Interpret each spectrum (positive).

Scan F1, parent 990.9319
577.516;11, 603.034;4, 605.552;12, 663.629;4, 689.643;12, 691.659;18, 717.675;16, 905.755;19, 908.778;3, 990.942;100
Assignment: Ion formula C63H124NO6+; adduct and structure open. Likely class: Glycerolipids. RT = 708 s.
Fragment ions: m/z 577.516 C37H69O4+ | m/z 605.552 C39H73O4+ | m/z 663.629 C43H83O4+ | m/z 689.643 C45H85O4+ | m/z 691.659 C45H87O4+ | m/z 717.675 C47H89O4+ | m/z 990.942 C63H124NO6+ precursor

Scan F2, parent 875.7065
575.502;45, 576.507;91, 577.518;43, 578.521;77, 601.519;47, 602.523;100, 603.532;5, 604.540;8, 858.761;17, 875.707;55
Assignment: Best ion formula, uncertain: C55H96NaO6+. RT = 688 s

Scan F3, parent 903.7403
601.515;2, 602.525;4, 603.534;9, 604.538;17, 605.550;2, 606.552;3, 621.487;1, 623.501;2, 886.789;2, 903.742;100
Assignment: Best ion formula, uncertain: C57H100NaO6+. RT = 675 s.
Fragment ions: m/z 601.515 C37H70NaO4+ | m/z 903.742 C57H100NaO6+ precursor

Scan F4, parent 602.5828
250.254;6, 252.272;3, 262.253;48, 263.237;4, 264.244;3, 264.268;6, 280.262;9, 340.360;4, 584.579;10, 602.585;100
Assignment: Tentatively the lipid Cer 40:2;O2 (C40H77NO3, [M+H-H2O]+). RT = 606 s.
Fragment ions: m/z 250.254 C17H32N+ | m/z 262.253 C18H32N+ | m/z 263.237 C18H31O+ | m/z 264.268 C18H34N+ | m/z 340.360 C22H46NO+ | m/z 584.579 C40H74NO+ loss of H2O | m/z 602.585 C40H76NO2+ precursor

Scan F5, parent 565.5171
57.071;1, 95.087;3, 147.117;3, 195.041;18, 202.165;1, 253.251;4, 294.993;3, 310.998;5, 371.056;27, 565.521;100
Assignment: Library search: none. No formula scored well. By mass alone: 147.117 C11H15+, 95.087 C7H11+. RT = 631 s

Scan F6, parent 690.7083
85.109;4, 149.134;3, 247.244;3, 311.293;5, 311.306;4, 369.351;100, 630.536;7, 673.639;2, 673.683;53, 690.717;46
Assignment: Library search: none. Ranked ion formulas (unconfirmed): C46H92NO2+ (score 0.85, explains 64%). Top candidate: [M+NH4]+ of C46H88O2. Assuming C46H92NO2+: assigned ions: 673.683 C46H89O2+, 369.351 C27H45+, 311.293 C20H39O2+. Precursor loses NH3 to 673.683. RT = 669 s

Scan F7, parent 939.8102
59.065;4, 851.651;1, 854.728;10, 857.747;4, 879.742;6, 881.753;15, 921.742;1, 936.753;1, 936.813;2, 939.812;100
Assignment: Best ion formula, uncertain: C59H107N2O6+. This ion alone may not settle the call. RT = 705 s.
Fragment ions: m/z 854.728 C54H96NO6+ loss of C5H11N | m/z 857.747 C57H97N2O3+ loss of C2H10O3 | m/z 879.742 C57H99O6+ loss of C2H8N2 | m/z 881.753 C56H99NO6+• | m/z 939.812 C59H107N2O6+ precursor

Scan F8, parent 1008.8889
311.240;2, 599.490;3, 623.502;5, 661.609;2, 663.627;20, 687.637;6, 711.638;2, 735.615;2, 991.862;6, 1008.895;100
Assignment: Best ion formula, uncertain: C65H118NO6+. RT = 670 s.
Fragment ions: m/z 311.240 C22H31O+ | m/z 599.490 C38H65NO4+• | m/z 623.502 C41H67O4+ | m/z 663.627 C43H83O4+ | m/z 1008.895 C65H118NO6+ precursor

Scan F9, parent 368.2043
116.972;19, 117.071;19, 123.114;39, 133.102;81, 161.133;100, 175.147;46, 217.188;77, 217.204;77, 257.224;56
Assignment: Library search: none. No formula scored well. By mass alone: 161.133 C12H17+, 133.102 C10H13+, 117.071 C9H9+. RT = 658 s

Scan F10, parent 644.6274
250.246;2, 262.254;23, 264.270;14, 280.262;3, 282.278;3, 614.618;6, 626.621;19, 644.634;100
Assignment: Likely formula C43H83NO3 ([M+H-H2O]+, ion C43H82NO2+). RT = 626 s.
Fragment ions: m/z 262.254 C18H32N+ | m/z 264.270 C18H34N+ | m/z 282.278 C18H36NO+ | m/z 626.621 C43H80NO+ loss of H2O | m/z 644.634 C43H82NO2+ precursor

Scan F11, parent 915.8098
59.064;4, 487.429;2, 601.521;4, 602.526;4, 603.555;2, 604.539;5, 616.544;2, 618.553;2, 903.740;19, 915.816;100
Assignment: Ion formula C57H107N2O6+; adduct and structure open. This ion alone may not settle the call. RT = 675 s

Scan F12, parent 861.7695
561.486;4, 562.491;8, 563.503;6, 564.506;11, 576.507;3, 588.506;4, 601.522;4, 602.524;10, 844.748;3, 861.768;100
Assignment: Best ion formula, uncertain: C54H102NO6+. What was isolated is the M+1 isotope of that ion. RT = 743 s

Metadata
Source given for the study: Homo sapiens/Rattus norvegicus
Method: QTOF positive mode
Study: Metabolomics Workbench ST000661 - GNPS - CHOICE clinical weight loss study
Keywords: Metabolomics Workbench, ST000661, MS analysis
